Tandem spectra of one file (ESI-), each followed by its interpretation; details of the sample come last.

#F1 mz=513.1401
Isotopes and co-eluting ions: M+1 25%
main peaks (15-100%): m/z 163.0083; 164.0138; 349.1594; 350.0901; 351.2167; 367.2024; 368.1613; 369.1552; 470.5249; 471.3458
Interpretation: The ion is C26H25O11-. This scan alone may not settle the call. Much of the strong signal is not assigned to this ion. Retention time: 3594 s. Collision energy 35.

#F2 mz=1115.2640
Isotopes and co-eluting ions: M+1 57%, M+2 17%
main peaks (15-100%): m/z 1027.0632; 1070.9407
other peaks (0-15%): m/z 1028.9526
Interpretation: Tentative composition C54H51O26-. Another ion of the same compound would help confirm this. Much of the strong signal is not assigned to this ion. Retention time: 3614 s. Collision energy 35.

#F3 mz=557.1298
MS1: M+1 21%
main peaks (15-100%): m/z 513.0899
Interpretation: Tentative composition C27H25O13-. This scan alone may not settle the call. Much of the strong signal is not assigned to this ion. Retention time: 3609 s. Collision energy 35.

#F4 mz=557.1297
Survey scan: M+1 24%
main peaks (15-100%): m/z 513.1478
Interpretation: Tentative composition C27H25O13-. This scan alone may not settle the call. Retention time: 3606 s. Collision energy 35.

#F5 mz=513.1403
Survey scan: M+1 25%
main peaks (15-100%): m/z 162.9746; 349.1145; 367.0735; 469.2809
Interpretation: The ion is C26H25O11-. This scan alone may not settle the call. Much of the strong signal is not assigned to this ion. Retention time: 3582 s. Collision energy 35.

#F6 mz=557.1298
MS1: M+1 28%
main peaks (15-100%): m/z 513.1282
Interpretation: Tentative composition C27H25O13-. This scan alone may not settle the call. Much of the strong signal is not assigned to this ion. Retention time: 3577 s. Collision energy 35.

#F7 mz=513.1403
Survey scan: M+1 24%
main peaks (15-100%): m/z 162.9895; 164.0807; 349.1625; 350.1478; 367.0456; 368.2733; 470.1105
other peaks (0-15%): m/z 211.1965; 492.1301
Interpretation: The ion is C26H25O11-. This scan alone may not settle the call. Much of the strong signal is not assigned to this ion. Retention time: 3579 s. Collision energy 35.

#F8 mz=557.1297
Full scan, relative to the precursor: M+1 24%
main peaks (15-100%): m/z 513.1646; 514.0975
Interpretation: Tentative composition C27H25O13-. This scan alone may not settle the call. Much of the strong signal is not assigned to this ion. Retention time: 3608 s. Collision energy 35.

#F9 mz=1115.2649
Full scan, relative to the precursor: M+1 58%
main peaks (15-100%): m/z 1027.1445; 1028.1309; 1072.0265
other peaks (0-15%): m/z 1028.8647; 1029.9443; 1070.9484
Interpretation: Tentative composition C54H51O26-. Another ion of the same compound would help confirm this. Much of the strong signal is not assigned to this ion. Retention time: 3593 s. Collision energy 35.

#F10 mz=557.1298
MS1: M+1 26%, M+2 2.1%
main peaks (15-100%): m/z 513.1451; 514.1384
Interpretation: Tentative composition C27H25O13-. This scan alone may not settle the call. Retention time: 3580 s. Collision energy 35.

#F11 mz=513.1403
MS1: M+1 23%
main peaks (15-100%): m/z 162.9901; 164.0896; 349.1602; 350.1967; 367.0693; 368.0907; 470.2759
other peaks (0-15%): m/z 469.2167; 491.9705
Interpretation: The ion is C26H25O11-. This scan alone may not settle the call. Much of the strong signal is not assigned to this ion. Retention time: 3581 s. Collision energy 35.

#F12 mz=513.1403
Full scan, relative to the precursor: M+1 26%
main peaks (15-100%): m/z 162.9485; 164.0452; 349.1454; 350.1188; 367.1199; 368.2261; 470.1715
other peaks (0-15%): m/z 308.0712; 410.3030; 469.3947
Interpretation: The ion is C26H25O11-. This scan alone may not settle the call. Much of the strong signal is not assigned to this ion. Retention time: 3604 s. Collision energy 35.

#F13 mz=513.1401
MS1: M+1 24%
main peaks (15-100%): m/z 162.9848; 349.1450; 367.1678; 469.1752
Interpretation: The ion is C26H25O11-. This scan alone may not settle the call. Much of the strong signal is not assigned to this ion. Retention time: 3585 s. Collision energy 35.

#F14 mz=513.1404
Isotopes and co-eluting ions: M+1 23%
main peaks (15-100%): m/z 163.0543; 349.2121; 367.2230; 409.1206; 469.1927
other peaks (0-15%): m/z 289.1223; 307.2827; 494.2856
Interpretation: The ion is C26H25O11-. This scan alone may not settle the call. Much of the strong signal is not assigned to this ion. Retention time: 3612 s. Collision energy 35.

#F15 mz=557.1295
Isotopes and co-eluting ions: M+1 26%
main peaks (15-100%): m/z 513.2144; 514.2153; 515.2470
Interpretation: Tentative composition C27H25O13-. This scan alone may not settle the call. Much of the strong signal is not assigned to this ion. Retention time: 3594 s. Collision energy 35.

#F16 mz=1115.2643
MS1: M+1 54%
main peaks (15-100%): m/z 1027.2682; 1028.1866 [C49H40O25-•]; 1072.0090
other peaks (0-15%): m/z 1029.8883; 1071.1550
Interpretation: Tentative composition C54H51O26-. Another ion of the same compound would help confirm this. Retention time: 3620 s. Collision energy 35.

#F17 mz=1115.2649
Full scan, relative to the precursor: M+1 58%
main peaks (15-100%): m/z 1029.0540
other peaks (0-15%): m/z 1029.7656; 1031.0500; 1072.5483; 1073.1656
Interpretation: Tentative composition C54H51O26-. Another ion of the same compound would help confirm this. Much of the strong signal is not assigned to this ion. Retention time: 3593 s. Collision energy 35.

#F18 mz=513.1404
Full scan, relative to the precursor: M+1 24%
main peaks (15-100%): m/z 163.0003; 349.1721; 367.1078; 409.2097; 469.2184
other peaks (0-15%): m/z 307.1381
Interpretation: The ion is C26H25O11-. This scan alone may not settle the call. Much of the strong signal is not assigned to this ion. Retention time: 3615 s. Collision energy 35.

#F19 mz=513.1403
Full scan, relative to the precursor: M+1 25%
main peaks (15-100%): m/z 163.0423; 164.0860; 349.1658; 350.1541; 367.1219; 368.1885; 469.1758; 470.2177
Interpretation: The ion is C26H25O11-. This scan alone may not settle the call. Much of the strong signal is not assigned to this ion. Retention time: 3583 s. Collision energy 35.

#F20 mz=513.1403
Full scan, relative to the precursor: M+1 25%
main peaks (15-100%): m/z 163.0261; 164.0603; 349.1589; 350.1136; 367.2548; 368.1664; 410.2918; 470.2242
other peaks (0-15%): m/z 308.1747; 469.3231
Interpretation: The ion is C26H25O11-. This scan alone may not settle the call. Retention time: 3607 s. Collision energy 35.

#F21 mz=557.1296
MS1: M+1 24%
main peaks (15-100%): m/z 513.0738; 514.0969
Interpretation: Tentative composition C27H25O13-. This scan alone may not settle the call. Much of the strong signal is not assigned to this ion. Retention time: 3604 s. Collision energy 35.

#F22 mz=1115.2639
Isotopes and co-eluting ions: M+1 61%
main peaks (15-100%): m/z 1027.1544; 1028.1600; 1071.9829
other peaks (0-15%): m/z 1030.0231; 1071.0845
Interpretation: Tentative composition C54H51O26-. Another ion of the same compound would help confirm this. Retention time: 3617 s. Collision energy 35.

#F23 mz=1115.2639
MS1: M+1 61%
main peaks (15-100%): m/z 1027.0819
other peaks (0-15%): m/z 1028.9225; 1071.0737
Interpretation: Tentative composition C54H51O26-. Another ion of the same compound would help confirm this. Much of the strong signal is not assigned to this ion. Retention time: 3617 s. Collision energy 35.

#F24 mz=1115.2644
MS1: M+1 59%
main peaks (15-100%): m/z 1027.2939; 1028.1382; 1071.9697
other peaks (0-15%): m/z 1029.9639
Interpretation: Tentative composition C54H51O26-. Another ion of the same compound would help confirm this. Much of the strong signal is not assigned to this ion. Retention time: 3595 s. Collision energy 35.

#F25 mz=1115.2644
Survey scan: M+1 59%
main peaks (15-100%): m/z 1028.2308; 1029.1953 [C49H41O25-]; 1072.7427
other peaks (0-15%): m/z 1030.5164; 1031.2742
Interpretation: Tentative composition C54H51O26-. Another ion of the same compound would help confirm this. Retention time: 3596 s. Collision energy 35.

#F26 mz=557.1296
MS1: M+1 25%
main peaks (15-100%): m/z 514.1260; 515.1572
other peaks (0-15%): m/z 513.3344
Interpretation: Tentative composition C27H25O13-. This scan alone may not settle the call. Much of the strong signal is not assigned to this ion. Retention time: 3591 s. Collision energy 35.

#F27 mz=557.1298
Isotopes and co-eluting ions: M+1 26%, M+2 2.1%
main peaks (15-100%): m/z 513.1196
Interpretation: Tentative composition C27H25O13-. This scan alone may not settle the call. Much of the strong signal is not assigned to this ion. Retention time: 3580 s. Collision energy 35.

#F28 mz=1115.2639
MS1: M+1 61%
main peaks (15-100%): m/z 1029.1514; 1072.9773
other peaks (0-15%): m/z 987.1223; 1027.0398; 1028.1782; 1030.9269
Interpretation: Tentative composition C54H51O26-. Another ion of the same compound would help confirm this. Retention time: 3618 s. Collision energy 35.

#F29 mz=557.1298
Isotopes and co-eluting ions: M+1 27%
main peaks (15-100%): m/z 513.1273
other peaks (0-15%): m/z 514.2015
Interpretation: Tentative composition C27H25O13-. This scan alone may not settle the call. Much of the strong signal is not assigned to this ion. Retention time: 3584 s. Collision energy 35.

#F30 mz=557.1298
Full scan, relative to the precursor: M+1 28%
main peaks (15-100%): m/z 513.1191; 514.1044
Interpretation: Tentative composition C27H25O13-. This scan alone may not settle the call. Much of the strong signal is not assigned to this ion. Retention time: 3578 s. Collision energy 35.

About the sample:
Listed for the study as a whole: Petroselinum crispum, blank sample
MS platform: LTQ-FT (Thermo Fisher Scientific)
Sample metadata: organism: Petroselinum crispum; treatment: greenhouse grown, 34S labeled; cultivar: Paramount
Title: LC-MS analysis of parsley
